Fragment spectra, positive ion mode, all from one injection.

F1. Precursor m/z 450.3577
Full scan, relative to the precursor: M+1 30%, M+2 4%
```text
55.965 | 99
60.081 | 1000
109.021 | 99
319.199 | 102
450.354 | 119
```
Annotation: Ion formula probably C27H48NO4+. Estimated probability 0.60. RT = 1581 s Energy setting: 21.
Peaks: m/z 450.354 C27H48NO4+ (precursor) | m/z 60.081 C3H10N+

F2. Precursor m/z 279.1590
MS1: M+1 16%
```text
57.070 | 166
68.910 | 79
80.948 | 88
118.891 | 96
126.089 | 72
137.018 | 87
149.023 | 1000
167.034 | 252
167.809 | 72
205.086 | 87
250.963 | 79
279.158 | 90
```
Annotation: Ion C16H23O4+, likely [M+H]+ of C16H22O4; structure open. Likely class: Benzene and substituted derivatives. Estimated probability 0.95. RT = 1580 s Energy setting: 21.
Peaks: m/z 279.158 C16H23O4+ (precursor) | m/z 205.086 C12H13O3+ (C4H10O lost) | m/z 167.034 C8H7O4+ | m/z 149.023 C8H5O3+ | m/z 57.070 C4H9+
Ranked candidates for C16H22O4 [M+H]+: Dibutyl phthalate, CCCCOC(=O)c1ccccc1C(=O)OCCCC: 30% | Diisobutyl phthalate, CC(C)COC(=O)c1ccccc1C(=O)OCC(C)C: 12% | none of these: 58%

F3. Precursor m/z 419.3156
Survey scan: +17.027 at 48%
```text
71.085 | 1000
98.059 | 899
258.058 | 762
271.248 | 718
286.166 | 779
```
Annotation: Ion formula probably C26H43O4+. Much of the strong signal is not assigned to this ion. RT = 1581 s Energy setting: 21.

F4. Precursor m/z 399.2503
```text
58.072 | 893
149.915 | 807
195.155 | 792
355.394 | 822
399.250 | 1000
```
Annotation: Ion formula probably C18H40O7P+. A better scan would help confirm this. Much of the strong signal is not assigned to this ion. RT = 1580 s Energy setting: 21.

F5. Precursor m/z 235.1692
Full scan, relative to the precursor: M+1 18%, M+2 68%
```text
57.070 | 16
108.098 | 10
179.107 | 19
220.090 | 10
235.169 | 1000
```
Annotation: Ion C15H23O2+, likely [M+H]+ of C15H22O2; structure open. Estimated probability 0.72. RT = 1578 s Energy setting: 21.
Peaks: m/z 235.169 C15H23O2+ (precursor) | m/z 179.107 C11H15O2+ (C4H8 lost) | m/z 57.070 C4H9+
Ranked candidates for C15H22O2 [M+H]+: Petasol, C=C(C)C1CC2(C)C(=CC1=O)CCC(O)C2C: 20% | 3,5-Ditert-butyl-4-hydroxybenzaldehyde, CC(C)(C)c1cc(C=O)cc(C(C)(C)C)c1O: 6% | none of these: 74%

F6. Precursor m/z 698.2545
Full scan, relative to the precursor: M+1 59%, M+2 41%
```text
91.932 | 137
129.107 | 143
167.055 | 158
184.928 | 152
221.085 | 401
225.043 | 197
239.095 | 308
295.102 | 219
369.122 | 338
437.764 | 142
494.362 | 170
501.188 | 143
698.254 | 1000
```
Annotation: Likely siloxane background ion. A better scan would help confirm this. Estimated probability 0.93. RT = 1578 s Energy setting: 21.

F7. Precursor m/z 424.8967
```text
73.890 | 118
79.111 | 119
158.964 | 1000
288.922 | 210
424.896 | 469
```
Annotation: Likely inorganic or metal-containing ion. Estimated probability 0.65. RT = 1581 s Energy setting: 21.

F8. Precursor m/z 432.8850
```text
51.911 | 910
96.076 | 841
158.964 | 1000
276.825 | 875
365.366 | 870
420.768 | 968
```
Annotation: Likely inorganic or metal-containing ion. Estimated probability 0.65. RT = 1577 s Energy setting: 21.

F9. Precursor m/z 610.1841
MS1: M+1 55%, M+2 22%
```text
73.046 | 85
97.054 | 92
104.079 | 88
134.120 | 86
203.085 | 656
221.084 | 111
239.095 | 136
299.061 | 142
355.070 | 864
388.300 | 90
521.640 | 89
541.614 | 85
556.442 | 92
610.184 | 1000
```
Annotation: Likely siloxane background ion. Estimated probability 0.95. RT = 1579 s Energy setting: 21.

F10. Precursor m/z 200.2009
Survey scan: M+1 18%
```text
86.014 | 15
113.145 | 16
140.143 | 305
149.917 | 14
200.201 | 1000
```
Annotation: Ion C12H26NO+, likely [M+H]+ of C12H25NO; structure open. Estimated probability 0.78. RT = 1580 s Energy setting: 21.
Peaks: m/z 200.201 C12H26NO+ (precursor) | m/z 140.143 C9H18N+ (C3H8O lost)

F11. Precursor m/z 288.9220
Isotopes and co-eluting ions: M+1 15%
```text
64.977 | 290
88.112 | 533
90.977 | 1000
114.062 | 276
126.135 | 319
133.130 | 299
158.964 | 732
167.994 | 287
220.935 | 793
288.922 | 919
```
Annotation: Likely inorganic or metal-containing ion. Estimated probability 0.80. RT = 1581 s Energy setting: 21.

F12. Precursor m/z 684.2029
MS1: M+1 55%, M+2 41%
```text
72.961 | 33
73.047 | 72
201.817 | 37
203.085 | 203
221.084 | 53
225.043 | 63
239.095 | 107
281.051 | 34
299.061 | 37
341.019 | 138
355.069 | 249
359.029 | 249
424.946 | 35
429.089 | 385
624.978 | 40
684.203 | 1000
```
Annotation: Likely siloxane background ion. Estimated probability 0.95. RT = 1580 s Energy setting: 21.

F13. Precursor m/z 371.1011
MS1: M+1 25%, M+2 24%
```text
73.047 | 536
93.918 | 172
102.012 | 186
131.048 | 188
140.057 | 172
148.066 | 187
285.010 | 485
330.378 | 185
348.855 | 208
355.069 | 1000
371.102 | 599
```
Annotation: Likely siloxane background ion. A better scan would help confirm this. Estimated probability 0.93. RT = 1580 s Energy setting: 21.

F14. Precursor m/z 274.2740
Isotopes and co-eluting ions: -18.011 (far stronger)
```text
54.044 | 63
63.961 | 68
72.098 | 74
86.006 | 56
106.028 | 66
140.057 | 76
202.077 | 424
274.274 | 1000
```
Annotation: Ion formula probably C16H36NO2+. Another ion of the same compound would help confirm this. RT = 1582 s Energy setting: 21.

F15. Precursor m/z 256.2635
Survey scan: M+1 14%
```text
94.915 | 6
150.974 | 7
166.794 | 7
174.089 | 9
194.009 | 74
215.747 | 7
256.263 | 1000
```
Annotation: Ion formula probably C16H34NO+. RT = 1580 s Energy setting: 21.

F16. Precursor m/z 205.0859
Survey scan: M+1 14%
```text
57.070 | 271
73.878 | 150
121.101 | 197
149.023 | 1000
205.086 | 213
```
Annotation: Ion formula C12H13O3+; adduct and structure open. Estimated probability 1.00. RT = 1582 s Energy setting: 21.
Peaks: m/z 205.086 C12H13O3+ (precursor) | m/z 149.023 C8H5O3+ (C4H8 lost) | m/z 121.101 C9H13+ (C3O3 lost) | m/z 57.070 C4H9+
Ranked candidates for C12H14O4 [M+H-H2O]+: Diethyl phthalate, CCOC(=O)c1ccccc1C(=O)OCC: 30% | Monobutyl phthalate, CCCCOC(=O)c1ccccc1C(=O)O: 8% | none of these: 62%

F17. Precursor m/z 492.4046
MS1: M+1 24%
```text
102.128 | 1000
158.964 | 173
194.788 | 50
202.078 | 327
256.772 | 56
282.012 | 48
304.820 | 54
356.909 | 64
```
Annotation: Tentatively CCCCCCNC(=O)CCC(C)C1CCC2C3C(O)CC4CC(O)CCC4(C)C3CC(O)C12C or a related isomer (C30H53NO4, [M+H]+). A better scan would help confirm this. Estimated probability 0.67. RT = 1583 s Energy setting: 21.
Peaks: m/z 102.128 C6H16N+
Ranked candidates for C30H53NO4 [M+H]+: CCCCCCNC(=O)CCC(C)C1CCC2C3C(O)CC4CC(O)CCC4(C)C3CC(O)C12C: 36% | CCCCCCNC(=O)CCC(C)C1CCC2C3C(O)C(O)C4CC(O)CCC4(C)C3CCC12C (in silico): 5% | none of these: 59%

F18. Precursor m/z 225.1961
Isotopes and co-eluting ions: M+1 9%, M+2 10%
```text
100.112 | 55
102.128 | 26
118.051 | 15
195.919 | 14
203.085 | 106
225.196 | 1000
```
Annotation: Ion formula probably C13H25N2O+. RT = 1578 s Energy setting: 21.

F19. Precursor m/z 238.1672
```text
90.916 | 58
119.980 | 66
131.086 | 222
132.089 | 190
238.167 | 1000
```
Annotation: Ion formula C18H21+; adduct and structure open. What was isolated is the M+1 isotope of that ion. RT = 1579 s Energy setting: 21.

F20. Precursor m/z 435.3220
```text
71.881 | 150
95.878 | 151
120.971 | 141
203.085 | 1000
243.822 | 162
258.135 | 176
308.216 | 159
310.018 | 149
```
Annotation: Ranked ion formulas (unconfirmed): C25H43N2O4+ (27% of fragment height). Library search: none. RT = 1580 s Energy setting: 21.

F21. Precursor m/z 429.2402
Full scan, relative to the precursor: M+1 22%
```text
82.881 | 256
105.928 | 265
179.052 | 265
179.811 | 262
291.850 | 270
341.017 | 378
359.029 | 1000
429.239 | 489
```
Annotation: Likely siloxane background ion. A better scan would help confirm this. Estimated probability 0.93. RT = 1579 s Energy setting: 21.

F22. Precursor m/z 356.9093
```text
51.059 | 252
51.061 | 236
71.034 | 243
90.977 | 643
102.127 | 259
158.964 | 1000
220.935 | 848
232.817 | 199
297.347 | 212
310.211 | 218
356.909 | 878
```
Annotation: Likely inorganic or metal-containing ion. Estimated probability 0.80. RT = 1578 s Energy setting: 21.

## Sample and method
Organism: Homo sapiens; human cytomegalovirus
Acquired on: Thermo Orbitrap Exploris 240
Study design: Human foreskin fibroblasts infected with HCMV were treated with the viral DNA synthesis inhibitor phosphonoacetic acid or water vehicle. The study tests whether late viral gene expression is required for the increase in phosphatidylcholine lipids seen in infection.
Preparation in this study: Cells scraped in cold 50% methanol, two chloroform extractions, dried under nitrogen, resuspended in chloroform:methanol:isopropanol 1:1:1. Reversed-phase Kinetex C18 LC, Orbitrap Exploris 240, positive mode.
Method: positive mode, reversed phase C18
Strain: primary human foreskin fibroblasts (HFF)
Material: cultured primary fibroblast cells
Dose: 100 ug/mL
Treatment: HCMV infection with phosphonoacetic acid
Time: 72 hours post infection
Dataset: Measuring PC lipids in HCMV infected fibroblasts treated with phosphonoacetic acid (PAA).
